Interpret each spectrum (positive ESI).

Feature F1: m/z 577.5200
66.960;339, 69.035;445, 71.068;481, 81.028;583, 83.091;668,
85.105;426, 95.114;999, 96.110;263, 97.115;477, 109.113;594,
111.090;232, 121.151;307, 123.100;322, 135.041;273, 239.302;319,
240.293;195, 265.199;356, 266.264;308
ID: Tentative composition C37H69O4+. A better scan would help confirm this. Some main peaks are unassigned, so the spectrum may be mixed. Eluted at 42.3 min.

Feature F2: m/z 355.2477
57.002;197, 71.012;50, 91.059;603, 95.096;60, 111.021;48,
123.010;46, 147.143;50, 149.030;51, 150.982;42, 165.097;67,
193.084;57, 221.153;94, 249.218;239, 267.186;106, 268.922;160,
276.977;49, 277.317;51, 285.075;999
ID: Likely siloxane background ion. A better scan would help confirm this. Eluted at 42.3 min.

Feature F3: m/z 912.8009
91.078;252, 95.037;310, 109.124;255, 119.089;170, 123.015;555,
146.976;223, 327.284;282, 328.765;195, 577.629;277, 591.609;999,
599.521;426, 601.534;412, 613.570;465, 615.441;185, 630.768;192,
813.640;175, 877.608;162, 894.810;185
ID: Tentative composition C58H106NO6+. Eluted at 42.3 min.

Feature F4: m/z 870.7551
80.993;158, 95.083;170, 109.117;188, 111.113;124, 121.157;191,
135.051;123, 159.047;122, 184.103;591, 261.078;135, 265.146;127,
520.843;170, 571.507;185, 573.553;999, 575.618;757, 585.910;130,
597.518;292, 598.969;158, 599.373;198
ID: Tentative composition C55H100NO6+. Eluted at 42.3 min.

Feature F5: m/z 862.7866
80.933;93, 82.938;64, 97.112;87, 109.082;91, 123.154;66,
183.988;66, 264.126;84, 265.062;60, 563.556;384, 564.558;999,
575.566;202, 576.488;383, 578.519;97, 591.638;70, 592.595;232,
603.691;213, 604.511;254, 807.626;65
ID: Tentative composition C54H104NO6+. Eluted at 42.3 min.

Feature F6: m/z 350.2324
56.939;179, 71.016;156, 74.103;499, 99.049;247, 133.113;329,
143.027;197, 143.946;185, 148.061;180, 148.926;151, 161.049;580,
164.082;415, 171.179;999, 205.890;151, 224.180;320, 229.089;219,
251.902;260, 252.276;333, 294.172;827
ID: Tentative composition C20H32NO4+. Some main peaks are unassigned, so the spectrum may be mixed. Eluted at 42.3 min.

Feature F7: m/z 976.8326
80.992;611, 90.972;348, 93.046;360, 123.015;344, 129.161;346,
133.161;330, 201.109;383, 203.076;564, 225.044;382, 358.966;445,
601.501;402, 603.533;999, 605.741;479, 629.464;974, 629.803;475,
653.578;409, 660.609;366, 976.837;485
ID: The ion is C63H110NO6+. Eluted at 42.3 min.

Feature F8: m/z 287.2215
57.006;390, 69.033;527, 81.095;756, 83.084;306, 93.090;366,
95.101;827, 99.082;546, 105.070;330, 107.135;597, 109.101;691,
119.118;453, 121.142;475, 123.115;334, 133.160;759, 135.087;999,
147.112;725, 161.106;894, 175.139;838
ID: Tentative composition C16H31O4+. Some main peaks are unassigned, so the spectrum may be mixed. Eluted at 42.3 min.

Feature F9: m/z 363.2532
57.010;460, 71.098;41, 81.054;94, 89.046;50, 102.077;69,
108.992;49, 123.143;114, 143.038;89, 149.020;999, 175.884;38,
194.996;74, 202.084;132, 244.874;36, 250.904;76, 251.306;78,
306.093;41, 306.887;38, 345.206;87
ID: Tentative composition C22H35O4+. Some main peaks are unassigned, so the spectrum may be mixed. Eluted at 42.3 min.

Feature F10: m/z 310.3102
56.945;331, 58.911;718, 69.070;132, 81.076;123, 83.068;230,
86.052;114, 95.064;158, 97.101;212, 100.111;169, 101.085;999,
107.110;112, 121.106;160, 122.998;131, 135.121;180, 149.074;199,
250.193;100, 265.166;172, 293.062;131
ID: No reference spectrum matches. No confident formula. Eluted at 42.3 min.

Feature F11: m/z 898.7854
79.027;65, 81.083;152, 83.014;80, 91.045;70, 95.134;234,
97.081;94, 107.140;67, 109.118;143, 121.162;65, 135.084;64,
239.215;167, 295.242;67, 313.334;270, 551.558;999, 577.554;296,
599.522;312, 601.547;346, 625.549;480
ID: Tentative composition C57H104NO6+. Eluted at 42.3 min.

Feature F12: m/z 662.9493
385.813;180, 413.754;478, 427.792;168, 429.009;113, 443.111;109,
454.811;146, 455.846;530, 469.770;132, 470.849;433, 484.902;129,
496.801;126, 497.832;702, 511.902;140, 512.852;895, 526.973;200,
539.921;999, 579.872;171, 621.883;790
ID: Likely inorganic or metal-containing ion. Eluted at 42.3 min.

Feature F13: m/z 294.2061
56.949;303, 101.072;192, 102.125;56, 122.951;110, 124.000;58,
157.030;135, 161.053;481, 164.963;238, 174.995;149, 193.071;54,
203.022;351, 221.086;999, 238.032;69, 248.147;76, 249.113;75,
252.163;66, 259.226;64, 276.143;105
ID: Tentative composition C17H28NO3+. Some main peaks are unassigned, so the spectrum may be mixed. Eluted at 42.3 min.

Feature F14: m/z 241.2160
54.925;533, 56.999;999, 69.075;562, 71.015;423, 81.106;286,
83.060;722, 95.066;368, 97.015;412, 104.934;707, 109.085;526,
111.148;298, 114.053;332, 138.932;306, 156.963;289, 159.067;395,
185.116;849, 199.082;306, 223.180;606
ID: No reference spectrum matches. No confident formula. Eluted at 42.3 min.

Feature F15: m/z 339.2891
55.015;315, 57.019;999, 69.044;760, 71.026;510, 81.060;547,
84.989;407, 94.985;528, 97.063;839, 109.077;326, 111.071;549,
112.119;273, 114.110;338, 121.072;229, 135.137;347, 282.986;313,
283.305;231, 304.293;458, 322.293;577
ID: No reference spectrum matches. No confident formula. Eluted at 42.3 min.

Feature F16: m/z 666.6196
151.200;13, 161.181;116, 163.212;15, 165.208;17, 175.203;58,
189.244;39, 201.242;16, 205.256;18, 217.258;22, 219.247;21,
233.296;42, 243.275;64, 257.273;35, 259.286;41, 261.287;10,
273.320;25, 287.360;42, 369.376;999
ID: Tentative composition C45H80NO2+. A better scan would help confirm this. Eluted at 42.3 min.

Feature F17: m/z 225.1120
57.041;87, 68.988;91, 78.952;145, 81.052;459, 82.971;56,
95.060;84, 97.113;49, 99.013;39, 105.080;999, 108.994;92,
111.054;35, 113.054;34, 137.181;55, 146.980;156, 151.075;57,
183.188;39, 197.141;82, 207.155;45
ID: The ion is C12H17O4+. A better scan would help confirm this. Eluted at 42.3 min.

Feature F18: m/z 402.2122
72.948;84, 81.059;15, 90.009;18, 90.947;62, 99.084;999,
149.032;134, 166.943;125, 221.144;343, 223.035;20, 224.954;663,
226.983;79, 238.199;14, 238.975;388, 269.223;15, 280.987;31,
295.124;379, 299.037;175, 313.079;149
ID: Likely siloxane background ion. A better scan would help confirm this. Eluted at 42.3 min.

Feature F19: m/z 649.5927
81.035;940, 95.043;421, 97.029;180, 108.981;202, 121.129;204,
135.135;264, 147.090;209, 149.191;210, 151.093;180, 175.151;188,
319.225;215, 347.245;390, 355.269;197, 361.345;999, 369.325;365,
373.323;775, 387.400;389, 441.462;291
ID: Tentative composition C45H77O2+. A better scan would help confirm this. Eluted at 42.3 min.

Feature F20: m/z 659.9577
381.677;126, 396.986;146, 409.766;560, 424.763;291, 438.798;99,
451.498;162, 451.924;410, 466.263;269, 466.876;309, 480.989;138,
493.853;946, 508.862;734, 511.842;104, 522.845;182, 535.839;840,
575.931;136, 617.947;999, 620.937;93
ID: Likely inorganic or metal-containing ion. Eluted at 42.3 min.

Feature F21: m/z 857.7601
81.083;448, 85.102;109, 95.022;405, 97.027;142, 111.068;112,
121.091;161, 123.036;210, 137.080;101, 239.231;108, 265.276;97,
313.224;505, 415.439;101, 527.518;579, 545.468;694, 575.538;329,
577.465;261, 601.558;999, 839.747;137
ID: Tentative composition C55H101O6+. Eluted at 42.3 min.

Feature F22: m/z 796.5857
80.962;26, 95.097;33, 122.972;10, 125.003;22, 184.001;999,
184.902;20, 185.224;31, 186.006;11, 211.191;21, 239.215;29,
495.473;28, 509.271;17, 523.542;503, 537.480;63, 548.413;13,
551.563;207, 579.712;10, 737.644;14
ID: Tentative composition C45H83NO8P+. Eluted at 42.3 min.

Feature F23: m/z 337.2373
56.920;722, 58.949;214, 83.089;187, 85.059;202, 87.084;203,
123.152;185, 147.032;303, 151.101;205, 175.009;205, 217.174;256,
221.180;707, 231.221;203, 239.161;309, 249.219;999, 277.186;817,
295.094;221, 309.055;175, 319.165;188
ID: Tentative composition C20H33O4+. Some main peaks are unassigned, so the spectrum may be mixed. Eluted at 42.3 min.

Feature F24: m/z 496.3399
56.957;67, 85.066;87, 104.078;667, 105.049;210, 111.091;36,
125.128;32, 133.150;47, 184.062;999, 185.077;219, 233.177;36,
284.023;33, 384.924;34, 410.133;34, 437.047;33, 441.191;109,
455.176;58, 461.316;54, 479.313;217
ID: The ion is C24H51NO7P+. A better scan would help confirm this. Eluted at 42.3 min.

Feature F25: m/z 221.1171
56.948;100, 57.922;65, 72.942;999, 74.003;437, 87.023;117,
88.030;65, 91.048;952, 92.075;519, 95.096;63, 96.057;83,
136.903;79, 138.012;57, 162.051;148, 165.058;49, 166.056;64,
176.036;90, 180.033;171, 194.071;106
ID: Tentative composition C13H17O3+. This ion alone may not settle the call. Some main peaks are unassigned, so the spectrum may be mixed. Eluted at 42.3 min.

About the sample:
Species: Homo sapiens
Acquired on: Orbitrap Eclipse
Method: MS/MS in quadrupole linear ion trap
Material: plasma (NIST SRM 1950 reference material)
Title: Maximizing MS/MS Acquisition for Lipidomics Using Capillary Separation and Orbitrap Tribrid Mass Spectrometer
Tags: lipidomics, nanoLC, tribrid instrument
Accession: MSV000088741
